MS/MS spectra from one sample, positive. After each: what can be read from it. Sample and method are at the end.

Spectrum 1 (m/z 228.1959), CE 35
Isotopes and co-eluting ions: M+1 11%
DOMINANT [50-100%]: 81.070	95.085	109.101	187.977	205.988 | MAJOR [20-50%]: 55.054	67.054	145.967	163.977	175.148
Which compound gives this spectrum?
Low-mass fragments fit 109.101 C8H13+, 95.085 C7H11+, 81.070 C6H9+, 67.054 C5H7+, 55.054 C4H7+. Eluted at 1.0 min.

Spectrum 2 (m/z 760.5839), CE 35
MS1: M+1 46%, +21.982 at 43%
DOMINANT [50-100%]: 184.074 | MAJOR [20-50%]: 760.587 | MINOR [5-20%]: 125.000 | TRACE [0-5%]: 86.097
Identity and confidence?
C42H83NO8P+; most likely C42H82NO8P as [M+H]+. No structure assigned. Class: Glycerophospholipids. This scan alone may not settle the call. Eluted at 1.0 min.
Peak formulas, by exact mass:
86.097 C5H12N+
125.000 C2H6O4P+
184.074 C5H15NO4P+
760.587 C42H83NO8P+ (precursor)

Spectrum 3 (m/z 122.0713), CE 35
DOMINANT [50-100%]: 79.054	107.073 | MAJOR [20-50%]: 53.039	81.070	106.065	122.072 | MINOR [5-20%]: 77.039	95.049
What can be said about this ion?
C6H8N3+; most likely C6H7N3 as [M+H]+. No structure assigned. The spectrum may be mixed. Eluted at 3.4 min.

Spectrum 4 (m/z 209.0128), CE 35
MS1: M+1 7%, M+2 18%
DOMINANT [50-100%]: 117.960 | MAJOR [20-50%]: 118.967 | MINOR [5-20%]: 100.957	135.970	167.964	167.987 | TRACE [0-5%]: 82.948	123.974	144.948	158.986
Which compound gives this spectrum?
Likely inorganic or metal-containing ion. Eluted at 3.6 min.

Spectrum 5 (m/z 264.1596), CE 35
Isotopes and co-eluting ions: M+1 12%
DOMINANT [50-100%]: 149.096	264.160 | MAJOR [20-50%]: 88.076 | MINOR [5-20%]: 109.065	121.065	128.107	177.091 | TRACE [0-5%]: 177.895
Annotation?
Tentatively 1-(4-methoxyphenyl)-2-methyl-2-morpholin-4-ylpropan-1-one, COc1ccc(C(=O)C(C)(C)N2CCOCC2)cc1 or a related isomer (C15H21NO3, [M+H]+). Class: Organooxygen compounds. Eluted at 4.2 min.
Structure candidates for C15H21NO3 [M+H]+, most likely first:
1-(4-methoxyphenyl)-2-methyl-2-morpholin-4-ylpropan-1-one, COc1ccc(C(=O)C(C)(C)N2CCOCC2)cc1: 0.33
1-(3-methoxyphenyl)-2-methyl-2-morpholin-4-ylpropan-1-one, COc1cccc(C(=O)C(C)(C)N2CCOCC2)c1: 0.26
other: 0.41
Peak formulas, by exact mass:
88.076 C4H10NO+
109.065 C7H9O+
121.065 C8H9O+
128.107 C7H14NO+
149.096 C10H13O+
177.091 C11H13O2+
264.160 C15H22NO3+ (precursor)

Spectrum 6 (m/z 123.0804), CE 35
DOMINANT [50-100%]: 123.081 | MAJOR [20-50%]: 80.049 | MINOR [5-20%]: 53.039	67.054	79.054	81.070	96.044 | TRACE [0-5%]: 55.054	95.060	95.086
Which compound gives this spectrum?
Ion formula C8H11O+; adduct and structure open. This scan alone may not settle the call. The spectrum may be mixed. Eluted at 4.2 min.

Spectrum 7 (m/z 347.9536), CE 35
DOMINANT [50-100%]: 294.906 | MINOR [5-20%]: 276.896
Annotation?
Likely inorganic or metal-containing ion. Eluted at 5.5 min.

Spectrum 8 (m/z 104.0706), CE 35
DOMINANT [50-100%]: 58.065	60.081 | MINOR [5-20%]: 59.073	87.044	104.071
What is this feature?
C4H10NO2+; most likely C4H9NO2 as [M+H]+. No structure assigned. The spectrum may be mixed. Eluted at 5.8 min.
Peak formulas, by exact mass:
58.065 C3H8N+
60.081 C3H10N+
87.044 C4H7O2+
104.071 C4H10NO2+ (precursor)

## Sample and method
Species: Homo sapiens
Acquired on: Thermo Orbitrap Fusion Lumos Tribrid
Study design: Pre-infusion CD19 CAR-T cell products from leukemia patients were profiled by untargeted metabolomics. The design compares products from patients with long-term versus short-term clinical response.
Material: pre-infusion CD19 CAR-T cells
Clinical group: leukemia
Method: HILIC positive mode
This injection: sample source: CAR-T cells; outcome: Short term responders
Study: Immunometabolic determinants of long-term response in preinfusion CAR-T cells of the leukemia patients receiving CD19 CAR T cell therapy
